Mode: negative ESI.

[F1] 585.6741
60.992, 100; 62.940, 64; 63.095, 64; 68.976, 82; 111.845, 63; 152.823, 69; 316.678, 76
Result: Reads as inorganic or metal-containing ion. RT 19.1 min. Collision energy 35.

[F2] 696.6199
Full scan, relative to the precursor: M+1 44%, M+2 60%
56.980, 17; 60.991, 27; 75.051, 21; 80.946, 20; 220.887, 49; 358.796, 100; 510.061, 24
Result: Reads as inorganic or metal-containing ion. RT 19.1 min. Collision energy 35.

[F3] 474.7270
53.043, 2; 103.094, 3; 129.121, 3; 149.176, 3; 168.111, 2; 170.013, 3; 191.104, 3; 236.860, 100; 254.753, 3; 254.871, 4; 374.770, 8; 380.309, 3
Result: Reads as inorganic or metal-containing ion. A better scan would help confirm this. RT 19.2 min. Collision energy 35.

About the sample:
Sample origin: Mus musculus
MS platform: Thermo Q Exactive Orbitrap
Study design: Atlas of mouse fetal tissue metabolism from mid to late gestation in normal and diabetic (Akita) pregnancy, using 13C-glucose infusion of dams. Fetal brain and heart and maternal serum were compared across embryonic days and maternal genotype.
Health: normal pregnancy (euglycemic)
Genotype: wild type dam
Treatment: 13C-glucose infusion of dam for 3 hours
Material: fetal brain
Time: embryonic day 18
Title: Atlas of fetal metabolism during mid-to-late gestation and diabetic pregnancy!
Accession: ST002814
